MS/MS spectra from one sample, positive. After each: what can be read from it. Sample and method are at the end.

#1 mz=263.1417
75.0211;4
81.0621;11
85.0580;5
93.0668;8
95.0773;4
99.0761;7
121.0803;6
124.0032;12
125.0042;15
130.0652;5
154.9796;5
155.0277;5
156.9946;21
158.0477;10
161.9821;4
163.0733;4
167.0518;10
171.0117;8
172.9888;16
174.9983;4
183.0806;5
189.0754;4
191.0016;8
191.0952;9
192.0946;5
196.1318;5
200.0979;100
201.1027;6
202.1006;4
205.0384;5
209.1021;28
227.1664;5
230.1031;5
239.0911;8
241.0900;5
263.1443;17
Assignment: Tentative formulas, best first: C11H23N2O3S+, score 0.20. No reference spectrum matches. Retention time: 171 s.

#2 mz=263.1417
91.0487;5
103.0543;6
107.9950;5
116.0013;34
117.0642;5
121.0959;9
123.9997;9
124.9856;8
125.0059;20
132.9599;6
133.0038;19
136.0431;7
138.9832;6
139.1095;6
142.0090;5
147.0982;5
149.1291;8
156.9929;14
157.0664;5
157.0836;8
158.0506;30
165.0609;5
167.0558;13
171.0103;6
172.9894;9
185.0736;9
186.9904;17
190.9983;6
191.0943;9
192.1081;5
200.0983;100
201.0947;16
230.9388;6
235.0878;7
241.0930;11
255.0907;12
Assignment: Fragments with one fitting formula: 121.0959 C4H13N2O2+, 103.0543 C8H7+. Tentative formulas, best first: C11H23N2O3S+, score 0.27. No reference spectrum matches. Retention time: 172 s.

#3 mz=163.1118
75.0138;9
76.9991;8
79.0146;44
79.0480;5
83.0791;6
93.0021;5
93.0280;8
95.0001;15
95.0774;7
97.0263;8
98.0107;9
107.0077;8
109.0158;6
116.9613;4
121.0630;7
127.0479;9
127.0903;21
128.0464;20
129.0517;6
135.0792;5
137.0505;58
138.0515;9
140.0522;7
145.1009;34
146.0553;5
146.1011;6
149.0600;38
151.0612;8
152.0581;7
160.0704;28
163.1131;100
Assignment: Neutral losses: H2O to 145.1009, 2 H2O to 127.0903. Fragments with one fitting formula: 145.1009 C11H13+. No formula scored well. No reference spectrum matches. Retention time: 173 s.

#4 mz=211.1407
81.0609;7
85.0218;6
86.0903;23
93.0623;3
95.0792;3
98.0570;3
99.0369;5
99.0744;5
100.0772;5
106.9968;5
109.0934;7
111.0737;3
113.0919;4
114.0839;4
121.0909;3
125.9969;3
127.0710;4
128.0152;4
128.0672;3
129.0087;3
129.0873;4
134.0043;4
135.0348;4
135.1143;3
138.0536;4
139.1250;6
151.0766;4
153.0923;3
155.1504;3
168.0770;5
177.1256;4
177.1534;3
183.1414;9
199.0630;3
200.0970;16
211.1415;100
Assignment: Neutral losses: H2S to 177.1534. No formula scored well. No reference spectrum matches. Retention time: 173 s.

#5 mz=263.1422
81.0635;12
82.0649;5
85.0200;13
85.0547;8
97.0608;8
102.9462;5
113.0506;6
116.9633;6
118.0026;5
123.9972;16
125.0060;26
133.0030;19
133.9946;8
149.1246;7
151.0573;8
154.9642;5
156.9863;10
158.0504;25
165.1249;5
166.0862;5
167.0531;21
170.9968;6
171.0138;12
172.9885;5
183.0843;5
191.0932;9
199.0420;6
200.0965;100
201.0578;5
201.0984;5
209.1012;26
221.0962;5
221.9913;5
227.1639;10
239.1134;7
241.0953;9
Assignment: Tentative formulas, best first: C11H23N2O3S+, score 0.25. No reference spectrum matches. Retention time: 173 s.

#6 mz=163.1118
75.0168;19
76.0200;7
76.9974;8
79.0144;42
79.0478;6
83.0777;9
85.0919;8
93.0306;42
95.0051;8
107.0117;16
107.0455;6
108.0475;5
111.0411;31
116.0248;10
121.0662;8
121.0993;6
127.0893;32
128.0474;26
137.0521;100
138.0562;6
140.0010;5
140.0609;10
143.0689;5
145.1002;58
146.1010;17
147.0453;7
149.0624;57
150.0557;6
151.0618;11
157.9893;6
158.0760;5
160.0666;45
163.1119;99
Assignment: Ion formula probably C11H15O+. This spectrum alone may not be enough to confirm it. Much of the strong signal is not assigned to this ion. Retention time: 173 s.

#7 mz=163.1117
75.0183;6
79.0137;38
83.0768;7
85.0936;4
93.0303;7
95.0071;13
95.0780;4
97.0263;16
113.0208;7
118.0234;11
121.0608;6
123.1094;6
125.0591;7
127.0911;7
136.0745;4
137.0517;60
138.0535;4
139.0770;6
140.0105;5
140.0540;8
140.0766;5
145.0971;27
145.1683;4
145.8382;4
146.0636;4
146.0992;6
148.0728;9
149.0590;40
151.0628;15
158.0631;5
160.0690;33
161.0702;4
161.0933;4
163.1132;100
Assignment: Neutral losses: 2 H2O to 127.0911. No formula scored well. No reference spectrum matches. Retention time: 174 s.

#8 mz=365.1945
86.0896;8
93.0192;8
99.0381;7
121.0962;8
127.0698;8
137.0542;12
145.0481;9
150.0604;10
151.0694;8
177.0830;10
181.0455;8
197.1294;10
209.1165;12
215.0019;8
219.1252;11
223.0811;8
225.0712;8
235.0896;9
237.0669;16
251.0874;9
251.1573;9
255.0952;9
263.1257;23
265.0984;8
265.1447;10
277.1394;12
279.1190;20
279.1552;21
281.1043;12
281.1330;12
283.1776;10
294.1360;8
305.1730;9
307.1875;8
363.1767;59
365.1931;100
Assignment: Ion formula probably C18H30NaO6+. This spectrum alone may not be enough to confirm it. Retention time: 175 s.

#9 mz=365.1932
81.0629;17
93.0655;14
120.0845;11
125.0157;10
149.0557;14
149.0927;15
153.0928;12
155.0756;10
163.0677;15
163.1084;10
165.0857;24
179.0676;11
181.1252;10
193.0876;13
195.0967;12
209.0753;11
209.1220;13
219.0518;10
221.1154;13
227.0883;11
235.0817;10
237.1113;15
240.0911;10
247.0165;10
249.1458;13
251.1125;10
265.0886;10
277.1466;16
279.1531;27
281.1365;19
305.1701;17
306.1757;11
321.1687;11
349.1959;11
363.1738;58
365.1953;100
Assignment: Ion formula probably C20H29O6+. This spectrum alone may not be enough to confirm it. Much of the strong signal is not assigned to this ion. Retention time: 175 s.

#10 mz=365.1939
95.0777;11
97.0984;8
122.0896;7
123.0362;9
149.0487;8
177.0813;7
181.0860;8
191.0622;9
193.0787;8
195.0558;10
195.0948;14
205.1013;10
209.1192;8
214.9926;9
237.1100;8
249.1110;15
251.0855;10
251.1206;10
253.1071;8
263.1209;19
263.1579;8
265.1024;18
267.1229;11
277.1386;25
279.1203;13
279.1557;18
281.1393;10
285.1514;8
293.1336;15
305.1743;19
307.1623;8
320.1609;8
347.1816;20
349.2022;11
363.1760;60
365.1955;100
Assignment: Neutral losses: H2O to 347.1816. Tentative formulas, best first: C15H29N2O8+, score 0.08. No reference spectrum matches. Retention time: 177 s.

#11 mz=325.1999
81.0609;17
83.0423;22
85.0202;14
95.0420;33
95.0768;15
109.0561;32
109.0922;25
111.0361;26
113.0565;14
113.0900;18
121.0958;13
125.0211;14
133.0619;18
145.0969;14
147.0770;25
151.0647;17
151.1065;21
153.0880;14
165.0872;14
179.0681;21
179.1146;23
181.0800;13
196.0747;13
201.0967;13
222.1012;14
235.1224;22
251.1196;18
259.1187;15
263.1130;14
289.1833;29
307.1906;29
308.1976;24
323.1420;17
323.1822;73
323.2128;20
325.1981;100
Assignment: Ion formula probably C18H29O5+. A better scan would help confirm this. Much of the strong signal is not assigned to this ion. Retention time: 177 s.

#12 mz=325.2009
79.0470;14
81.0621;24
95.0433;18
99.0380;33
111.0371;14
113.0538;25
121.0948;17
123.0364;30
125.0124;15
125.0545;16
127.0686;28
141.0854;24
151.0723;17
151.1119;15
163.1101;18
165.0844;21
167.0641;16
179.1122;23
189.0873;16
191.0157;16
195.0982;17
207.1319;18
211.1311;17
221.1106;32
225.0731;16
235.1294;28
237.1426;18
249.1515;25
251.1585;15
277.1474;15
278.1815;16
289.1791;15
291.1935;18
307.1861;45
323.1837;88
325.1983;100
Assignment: Ion formula probably C18H29O5+. Much of the strong signal is not assigned to this ion. Retention time: 178 s.

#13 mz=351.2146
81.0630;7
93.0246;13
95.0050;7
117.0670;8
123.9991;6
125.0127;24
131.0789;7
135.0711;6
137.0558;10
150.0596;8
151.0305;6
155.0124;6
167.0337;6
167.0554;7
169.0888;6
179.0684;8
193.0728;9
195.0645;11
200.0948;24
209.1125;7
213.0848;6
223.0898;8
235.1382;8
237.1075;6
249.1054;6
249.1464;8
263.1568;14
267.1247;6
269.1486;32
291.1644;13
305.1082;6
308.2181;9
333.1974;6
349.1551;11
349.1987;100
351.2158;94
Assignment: Ion formula probably C20H31O5+. A better scan would help confirm this. Retention time: 178 s.

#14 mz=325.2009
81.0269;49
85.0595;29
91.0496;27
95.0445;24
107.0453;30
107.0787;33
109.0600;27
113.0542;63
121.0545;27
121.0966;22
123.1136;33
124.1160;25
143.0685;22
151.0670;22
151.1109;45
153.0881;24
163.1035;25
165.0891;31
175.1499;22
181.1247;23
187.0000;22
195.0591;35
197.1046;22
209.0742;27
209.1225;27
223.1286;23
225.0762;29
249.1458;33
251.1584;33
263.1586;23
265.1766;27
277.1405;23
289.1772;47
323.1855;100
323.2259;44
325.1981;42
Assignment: Ion formula probably C18H29O5+. Much of the strong signal is not assigned to this ion. Retention time: 179 s.

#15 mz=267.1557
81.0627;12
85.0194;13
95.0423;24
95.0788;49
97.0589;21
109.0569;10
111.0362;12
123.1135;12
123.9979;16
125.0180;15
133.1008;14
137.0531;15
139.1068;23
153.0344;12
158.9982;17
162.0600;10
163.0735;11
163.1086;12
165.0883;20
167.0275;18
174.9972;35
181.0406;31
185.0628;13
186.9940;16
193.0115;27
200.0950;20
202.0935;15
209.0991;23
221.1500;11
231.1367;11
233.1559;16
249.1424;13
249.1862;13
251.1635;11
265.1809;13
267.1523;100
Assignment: Neutral losses: CH2O2 to 221.1500. No formula scored well. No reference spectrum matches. Retention time: 180 s.

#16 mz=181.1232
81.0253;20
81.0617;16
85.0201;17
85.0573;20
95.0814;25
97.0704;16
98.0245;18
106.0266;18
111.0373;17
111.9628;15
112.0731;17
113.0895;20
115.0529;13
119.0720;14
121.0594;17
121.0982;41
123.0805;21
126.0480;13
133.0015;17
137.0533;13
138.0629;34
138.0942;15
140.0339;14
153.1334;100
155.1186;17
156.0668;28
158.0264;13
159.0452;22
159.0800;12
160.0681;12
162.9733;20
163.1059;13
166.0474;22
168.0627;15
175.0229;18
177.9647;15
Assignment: No formula scored well. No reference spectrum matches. Retention time: 181 s.

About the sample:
Organism listed for the study: Homo sapiens
MS platform: maXis
Preparation in this study: Culture supernatant cleaned by Oasis HLB SPE (wash 5% methanol, elute 100% methanol); reverse phase C18 LC-MS, positive ESI, maXis Impact HD.
Extract: SPE, 100% methanol elution
Medium: tryptic soy broth
Material: culture supernatant
Setting: aerobic
Method: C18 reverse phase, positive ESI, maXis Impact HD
Title: HMP cultures full set
Accession: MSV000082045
